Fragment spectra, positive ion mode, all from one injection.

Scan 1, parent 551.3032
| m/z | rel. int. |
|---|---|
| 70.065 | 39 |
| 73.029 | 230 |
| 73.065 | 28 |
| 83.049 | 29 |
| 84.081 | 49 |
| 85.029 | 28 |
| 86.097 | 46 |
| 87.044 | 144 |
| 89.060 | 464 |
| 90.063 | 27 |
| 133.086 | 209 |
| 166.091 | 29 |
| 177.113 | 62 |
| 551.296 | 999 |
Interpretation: Fragments with one fitting formula: 89.060 C4H9O2+, 87.044 C4H7O2+, 86.097 C5H12N+, 85.029 C4H5O2+, 84.081 C5H10N+, 83.049 C5H7O+, 73.065 C4H9O+, 73.029 C3H5O2+, 70.065 C4H8N+. tR 231 s.

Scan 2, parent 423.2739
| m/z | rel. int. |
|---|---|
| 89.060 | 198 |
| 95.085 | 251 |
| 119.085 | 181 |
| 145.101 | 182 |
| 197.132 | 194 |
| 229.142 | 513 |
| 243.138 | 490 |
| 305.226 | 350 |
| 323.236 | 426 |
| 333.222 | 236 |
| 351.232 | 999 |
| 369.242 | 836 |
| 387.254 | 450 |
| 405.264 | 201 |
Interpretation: Mass differences fit H2O to 405.264, 2 H2O to 387.254, 3 H2O to 369.242. Fragments with one fitting formula: 145.101 C11H13+, 119.085 C9H11+, 95.085 C7H11+, 89.060 C4H9O2+. tR 250 s.

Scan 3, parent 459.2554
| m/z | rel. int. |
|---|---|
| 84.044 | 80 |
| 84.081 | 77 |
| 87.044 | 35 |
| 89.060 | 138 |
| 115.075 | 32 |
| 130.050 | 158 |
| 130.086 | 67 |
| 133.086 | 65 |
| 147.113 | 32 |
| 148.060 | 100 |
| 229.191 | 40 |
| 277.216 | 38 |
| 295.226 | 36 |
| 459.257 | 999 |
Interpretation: Fragments with one fitting formula: 147.113 C6H15N2O2+, 130.050 C5H8NO3+, 89.060 C4H9O2+, 87.044 C4H7O2+, 84.081 C5H10N+, 84.044 C4H6NO+. tR 250 s.

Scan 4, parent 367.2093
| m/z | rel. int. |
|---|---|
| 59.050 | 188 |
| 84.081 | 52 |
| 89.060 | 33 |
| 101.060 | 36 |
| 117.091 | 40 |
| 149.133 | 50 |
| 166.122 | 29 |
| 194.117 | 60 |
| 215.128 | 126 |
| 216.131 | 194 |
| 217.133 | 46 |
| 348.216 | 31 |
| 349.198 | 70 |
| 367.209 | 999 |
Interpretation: Fragments with one fitting formula: 149.133 C11H17+, 89.060 C4H9O2+, 84.081 C5H10N+, 59.050 C3H7O+. tR 225 s.

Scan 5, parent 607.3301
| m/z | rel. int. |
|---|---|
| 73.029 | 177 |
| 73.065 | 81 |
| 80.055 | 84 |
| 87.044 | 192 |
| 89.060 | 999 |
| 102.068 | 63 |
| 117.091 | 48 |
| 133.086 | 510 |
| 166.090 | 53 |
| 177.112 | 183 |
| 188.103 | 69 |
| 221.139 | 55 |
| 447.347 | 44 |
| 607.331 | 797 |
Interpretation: Ion formula probably C29H51O13+. This scan alone may not settle the call. tR 246 s.
Assigned peaks: 73.029: C3H5O2+; 73.065: C4H9O+; 87.044: C4H7O2+; 89.060: C4H9O2+; 117.091: C6H13O2+; 177.112: C8H17O4+; 221.139: C10H21O5+; 607.331: C29H51O13+ precursor
Possible structures for C29H50O13 [M+H]+ (probability): O=Cc1ccc(OCCOCCOCCOCCOCCOCCOCCOCCOCCOCCOCCO)cc1 (15%); something else (85%)

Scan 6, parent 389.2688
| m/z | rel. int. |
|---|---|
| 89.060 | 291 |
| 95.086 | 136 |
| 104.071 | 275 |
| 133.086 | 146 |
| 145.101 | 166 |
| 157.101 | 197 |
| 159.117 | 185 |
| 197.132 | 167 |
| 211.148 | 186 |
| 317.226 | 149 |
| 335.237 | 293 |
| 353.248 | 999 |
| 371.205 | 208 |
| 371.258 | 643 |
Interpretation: Likely CC(CCC(=O)O)C1CCC2C3C(O)C(O)C4CC(O)CCC4(C)C3CC(O)C12C or a close isomer (C24H40O6, [M+H-2H2O]+). tR 238 s.
Assigned peaks: 95.086: C7H11+; 145.101: C11H13+; 157.101: C12H13+; 159.117: C12H15+; 197.132: C15H17+; 211.148: C16H19+; 317.226: C24H29+ (loss of H8O4); 335.237: C24H31O+ (loss of 3 H2O); 353.248: C24H33O2+ (loss of 2 H2O); 371.258: C24H35O3+ (loss of H2O)
Possible structures (probability): 3beta,7alpha,12alpha-Trihydroxychol-5-en-24-oic Acid, CC(CCC(=O)O)C1CCC2C3C(O)C=C4CC(O)CCC4(C)C3CC(O)C12C as [M+H-H2O]+ (11%); CC(CCC(=O)O)C1CCC2C3C(O)C(O)C4CC(O)CCC4(C)C3CC(O)C12C as [M+H-2H2O]+ (5%); CC(CCC(=O)O)C1CCC2C3C(=O)C(O)C4CC(O)CCC4(C)C3CCC12C as [M+H-H2O]+ (4%); something else (80%)

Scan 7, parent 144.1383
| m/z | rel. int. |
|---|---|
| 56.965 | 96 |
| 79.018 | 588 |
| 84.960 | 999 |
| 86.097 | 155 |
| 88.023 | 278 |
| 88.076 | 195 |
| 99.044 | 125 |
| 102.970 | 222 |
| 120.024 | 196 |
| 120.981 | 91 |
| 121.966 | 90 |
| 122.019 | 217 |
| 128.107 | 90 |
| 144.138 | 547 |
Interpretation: Likely formula C8H17NO ([M+H]+, ion C8H18NO+). Much of the strong signal is not assigned to this ion. tR 240 s.

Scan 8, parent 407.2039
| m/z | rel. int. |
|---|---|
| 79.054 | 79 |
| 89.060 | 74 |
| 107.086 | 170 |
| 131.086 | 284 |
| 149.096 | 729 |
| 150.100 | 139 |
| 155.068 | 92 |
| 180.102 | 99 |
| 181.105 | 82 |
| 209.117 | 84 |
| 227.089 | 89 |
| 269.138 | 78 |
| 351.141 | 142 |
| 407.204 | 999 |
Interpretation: Likely formula C20H32O7 ([M+Na]+, ion C20H32NaO7+). tR 248 s.
Assigned peaks: 79.054: C6H7+; 89.060: C4H9O2+; 107.086: C8H11+; 131.086: C10H11+; 149.096: C10H13O+; 155.068: C6H12NaO3+; 209.117: C12H17O3+; 227.089: C9H16NaO5+; 269.138: C14H21O5+; 351.141: C16H24NaO7+ (loss of C4H8); 407.204: C20H32NaO7+ precursor

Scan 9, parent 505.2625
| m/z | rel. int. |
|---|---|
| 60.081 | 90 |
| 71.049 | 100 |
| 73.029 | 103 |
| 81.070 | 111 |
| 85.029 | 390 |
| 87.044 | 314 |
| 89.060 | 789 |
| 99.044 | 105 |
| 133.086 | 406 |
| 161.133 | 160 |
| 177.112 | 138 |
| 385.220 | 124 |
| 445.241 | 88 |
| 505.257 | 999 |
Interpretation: Mass differences fit C2H4O2 to 445.241. Fragments with one fitting formula: 161.133 C12H17+, 99.044 C5H7O2+, 89.060 C4H9O2+, 87.044 C4H7O2+, 85.029 C4H5O2+, 81.070 C6H9+, 73.029 C3H5O2+, 71.049 C4H7O+, 60.081 C3H10N+. tR 223 s.

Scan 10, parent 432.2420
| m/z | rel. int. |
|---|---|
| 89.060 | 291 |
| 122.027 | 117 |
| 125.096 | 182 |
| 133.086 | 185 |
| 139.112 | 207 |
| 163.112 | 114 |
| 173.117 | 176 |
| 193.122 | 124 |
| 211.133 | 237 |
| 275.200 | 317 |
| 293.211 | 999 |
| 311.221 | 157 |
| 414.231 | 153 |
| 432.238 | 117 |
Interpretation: Ion formula probably C21H38NO6S+. tR 234 s.
Assigned peaks: 122.027: C3H8NO2S+; 125.096: C8H13O+; 139.112: C9H15O+; 163.112: C11H15O+; 173.117: C9H17O3+; 193.122: C12H17O2+; 211.133: C12H19O3+; 275.200: C18H27O2+; 293.211: C18H29O3+; 311.221: C18H31O4+; 414.231: C21H36NO5S+ (loss of H2O); 432.238: C21H38NO6S+ precursor

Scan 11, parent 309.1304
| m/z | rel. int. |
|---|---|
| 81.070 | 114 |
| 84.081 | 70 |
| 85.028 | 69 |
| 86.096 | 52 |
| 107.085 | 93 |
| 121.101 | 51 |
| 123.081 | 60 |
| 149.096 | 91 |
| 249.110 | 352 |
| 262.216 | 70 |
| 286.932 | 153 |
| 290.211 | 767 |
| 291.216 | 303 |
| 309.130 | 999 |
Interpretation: Likely formula C14H22O6 ([M+Na]+, ion C14H22NaO6+). tR 248 s.

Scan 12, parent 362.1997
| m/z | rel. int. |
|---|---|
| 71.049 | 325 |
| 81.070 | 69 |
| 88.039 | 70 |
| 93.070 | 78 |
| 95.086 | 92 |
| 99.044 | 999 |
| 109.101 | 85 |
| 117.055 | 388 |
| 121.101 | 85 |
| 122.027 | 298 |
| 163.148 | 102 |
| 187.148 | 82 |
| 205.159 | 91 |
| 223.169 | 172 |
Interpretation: Likely formula C17H31NO5S ([M+H]+, ion C17H32NO5S+). tR 225 s.
Assigned peaks: 71.049: C4H7O+; 81.070: C6H9+; 88.039: C3H6NO2+; 93.070: C7H9+; 95.086: C7H11+; 99.044: C5H7O2+; 109.101: C8H13+; 117.055: C5H9O3+; 121.101: C9H13+; 122.027: C3H8NO2S+; 163.148: C12H19+; 187.148: C14H19+; 205.159: C14H21O+; 223.169: C14H23O2+

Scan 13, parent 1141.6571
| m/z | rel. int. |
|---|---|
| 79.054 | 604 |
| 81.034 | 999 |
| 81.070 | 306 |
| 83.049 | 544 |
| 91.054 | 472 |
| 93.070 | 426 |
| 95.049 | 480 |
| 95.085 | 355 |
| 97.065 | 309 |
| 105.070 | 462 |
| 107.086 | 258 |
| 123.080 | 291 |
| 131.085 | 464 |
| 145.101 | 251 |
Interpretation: Tentatively OCCOCCOCCOCCOCCOCCOCCOCCOCCOCCOCCOCCOCCOCCOCCOCCOCCOCCOCCOCCOCCOCCOCCOCCOCCO (C50H102O26, [M+Na]+). This ion alone may not settle the call. tR 224 s.
Assigned peaks: 79.054: C6H7+; 81.034: C5H5O+; 81.070: C6H9+; 83.049: C5H7O+; 91.054: C7H7+; 93.070: C7H9+; 95.049: C6H7O+; 95.085: C7H11+; 97.065: C6H9O+; 105.070: C8H9+; 107.086: C8H11+; 123.080: C8H11O+; 131.085: C10H11+; 145.101: C11H13+

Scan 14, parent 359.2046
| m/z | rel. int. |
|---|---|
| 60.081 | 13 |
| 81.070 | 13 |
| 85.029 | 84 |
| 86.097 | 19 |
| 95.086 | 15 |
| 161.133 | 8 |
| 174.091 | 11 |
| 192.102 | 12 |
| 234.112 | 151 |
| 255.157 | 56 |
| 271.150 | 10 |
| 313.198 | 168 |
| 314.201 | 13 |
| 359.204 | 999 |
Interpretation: Fragments with one fitting formula: 95.086 C7H11+, 86.097 C5H12N+, 85.029 C4H5O2+, 81.070 C6H9+, 60.081 C3H10N+. tR 241 s.

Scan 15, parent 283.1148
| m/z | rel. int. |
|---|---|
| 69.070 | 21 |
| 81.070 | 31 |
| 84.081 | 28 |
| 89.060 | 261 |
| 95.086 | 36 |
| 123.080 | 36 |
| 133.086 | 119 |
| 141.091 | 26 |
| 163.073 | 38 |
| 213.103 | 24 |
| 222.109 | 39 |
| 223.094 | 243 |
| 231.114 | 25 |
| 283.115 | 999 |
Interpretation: Mass differences fit C2H4O2 to 223.094. Fragments with one fitting formula: 95.086 C7H11+, 89.060 C4H9O2+, 84.081 C5H10N+, 81.070 C6H9+, 69.070 C5H9+. tR 224 s.

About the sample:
Source: Homo sapiens
MS platform: Q Exactive
Study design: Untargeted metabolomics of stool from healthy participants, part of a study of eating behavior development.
Method: C18 RP-UHPLC, Q Exactive, positive mode
Clinical group: healthy
Material: stool
Extract: ethanol-water (9:1)
Data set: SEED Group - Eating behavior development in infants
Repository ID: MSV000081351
